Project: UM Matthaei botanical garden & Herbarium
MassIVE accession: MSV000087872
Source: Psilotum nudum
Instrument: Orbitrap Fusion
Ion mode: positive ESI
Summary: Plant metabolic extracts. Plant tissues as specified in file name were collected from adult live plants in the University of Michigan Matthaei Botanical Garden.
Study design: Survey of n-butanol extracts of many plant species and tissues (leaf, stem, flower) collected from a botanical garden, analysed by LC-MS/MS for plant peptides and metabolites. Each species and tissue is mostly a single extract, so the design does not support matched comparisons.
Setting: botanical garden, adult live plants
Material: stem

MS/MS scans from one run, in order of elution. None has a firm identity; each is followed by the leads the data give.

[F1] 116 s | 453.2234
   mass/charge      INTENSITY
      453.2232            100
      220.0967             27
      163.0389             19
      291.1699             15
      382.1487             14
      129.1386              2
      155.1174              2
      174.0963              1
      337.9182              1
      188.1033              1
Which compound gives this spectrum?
Best ion formula, uncertain: C22H33N2O8+. Another ion of the same compound would help confirm this. Confidence 0.53.
Peak assignments: m/z 453.2232 precursor; m/z 382.1487 C18H24NO8+ (C4H9N lost); m/z 291.1699 C16H23N2O3+ (C6H10O5 lost); m/z 220.0967 C12H14NO3+; m/z 163.0389 C9H7O3+; m/z 155.1174 C8H15N2O+; m/z 129.1386 C7H17N2+

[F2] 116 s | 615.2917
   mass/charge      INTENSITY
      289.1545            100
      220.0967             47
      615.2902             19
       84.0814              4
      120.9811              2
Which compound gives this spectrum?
Ranked ion formulas (unconfirmed): C32H43N2O10+ 0.10.

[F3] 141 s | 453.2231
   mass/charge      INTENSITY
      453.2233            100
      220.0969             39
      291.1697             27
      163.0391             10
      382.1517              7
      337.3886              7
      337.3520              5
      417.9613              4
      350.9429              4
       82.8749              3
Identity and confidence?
Ranked ion formulas (unconfirmed): C22H33N2O8+ 0.22. Precursor loses C6H10O5 to 291.1697.

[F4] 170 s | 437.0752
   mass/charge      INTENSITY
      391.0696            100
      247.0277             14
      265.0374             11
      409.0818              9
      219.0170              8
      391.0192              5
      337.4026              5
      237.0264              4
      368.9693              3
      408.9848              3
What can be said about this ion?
Reads as metal adduct ion. Confidence 0.73.

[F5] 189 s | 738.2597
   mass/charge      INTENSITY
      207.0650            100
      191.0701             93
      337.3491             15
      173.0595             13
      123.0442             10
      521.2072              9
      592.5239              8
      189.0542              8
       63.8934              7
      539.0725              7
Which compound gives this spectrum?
Best ion formula, uncertain: C34H44NO17+. Confidence 0.68.
Peak assignments: m/z 207.0650 C11H11O4+; m/z 191.0701 C11H11O3+; m/z 189.0542 C11H9O3+; m/z 173.0595 C11H9O2+; m/z 123.0442 C7H7O2+

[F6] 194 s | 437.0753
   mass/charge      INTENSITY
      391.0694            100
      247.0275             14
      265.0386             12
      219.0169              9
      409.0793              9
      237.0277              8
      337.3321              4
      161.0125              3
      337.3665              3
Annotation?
Reads as metal adduct ion. Confidence 0.73.

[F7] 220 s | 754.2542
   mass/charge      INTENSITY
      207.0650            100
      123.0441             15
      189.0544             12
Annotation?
Best ion formula, uncertain: C34H44NO18+. Confidence 0.82.
Peak assignments: m/z 207.0650 C11H11O4+; m/z 189.0544 C11H9O3+; m/z 123.0441 C7H7O2+

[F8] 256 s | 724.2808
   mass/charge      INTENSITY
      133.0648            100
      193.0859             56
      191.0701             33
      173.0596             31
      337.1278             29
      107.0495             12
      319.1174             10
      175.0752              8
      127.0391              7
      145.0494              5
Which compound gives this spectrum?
Ion C34H46NO16+, likely [M+NH4]+ of C34H42O16; structure open. Confidence 0.87.
Peak assignments: m/z 337.1278 C17H21O7+; m/z 319.1174 C17H19O6+; m/z 193.0859 C11H13O3+; m/z 191.0701 C11H11O3+; m/z 175.0752 C11H11O2+; m/z 173.0596 C11H9O2+; m/z 145.0494 C6H9O4+; m/z 133.0648 C9H9O+; m/z 127.0391 C6H7O3+; m/z 107.0495 C7H7O+

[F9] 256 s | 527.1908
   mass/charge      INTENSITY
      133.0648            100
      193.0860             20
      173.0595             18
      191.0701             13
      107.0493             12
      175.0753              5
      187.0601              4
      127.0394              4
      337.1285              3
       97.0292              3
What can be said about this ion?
Best ion formula, uncertain: C26H32NaO10+. Another ion of the same compound would help confirm this. Confidence 0.56.
Peak assignments: m/z 193.0860 C11H13O3+; m/z 191.0701 C11H11O3+; m/z 175.0753 C11H11O2+; m/z 173.0595 C11H9O2+; m/z 133.0648 C9H9O+; m/z 107.0493 C7H7O+

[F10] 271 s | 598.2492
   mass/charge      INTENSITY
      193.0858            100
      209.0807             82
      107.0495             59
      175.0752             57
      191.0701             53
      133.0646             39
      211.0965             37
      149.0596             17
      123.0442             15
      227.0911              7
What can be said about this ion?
Best ion formula, uncertain: C28H40NO13+. Confidence 0.81.
Peak assignments: m/z 227.0911 C11H15O5+; m/z 211.0965 C11H15O4+; m/z 209.0807 C11H13O4+; m/z 193.0858 C11H13O3+; m/z 191.0701 C11H11O3+; m/z 175.0752 C11H11O2+; m/z 149.0596 C9H9O2+; m/z 133.0646 C9H9O+; m/z 123.0442 C7H7O2+; m/z 107.0495 C7H7O+

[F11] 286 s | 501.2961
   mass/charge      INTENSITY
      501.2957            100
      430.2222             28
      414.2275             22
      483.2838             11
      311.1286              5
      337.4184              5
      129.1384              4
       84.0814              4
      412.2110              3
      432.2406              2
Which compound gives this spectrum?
Ranked ion formulas (unconfirmed): C28H41N2O6+ 0.79. If right, neutral C28H40N2O6, [M+H]+. If C28H41N2O6+: fragment formulas: 483.2838 C28H39N2O5+, 430.2222 C24H32NO6+, 414.2275 C24H32NO5+, 412.2110 C24H30NO5+, 311.1286 C19H19O4+, 129.1384 C7H17N2+, 84.0814 C5H10N+.

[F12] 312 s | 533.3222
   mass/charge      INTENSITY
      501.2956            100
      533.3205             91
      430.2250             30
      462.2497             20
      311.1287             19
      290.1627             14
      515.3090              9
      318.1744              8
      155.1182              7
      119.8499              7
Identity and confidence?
Precursor loses CH4O to 501.2956. Low-mass fragments fit 155.1182 C8H15N2O+.

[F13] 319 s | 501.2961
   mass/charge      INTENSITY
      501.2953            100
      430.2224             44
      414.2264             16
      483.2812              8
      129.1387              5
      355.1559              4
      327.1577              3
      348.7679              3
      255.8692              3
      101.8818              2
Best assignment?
Best ion formula, uncertain: C24H47NaO7P+. Another ion of the same compound would help confirm this.
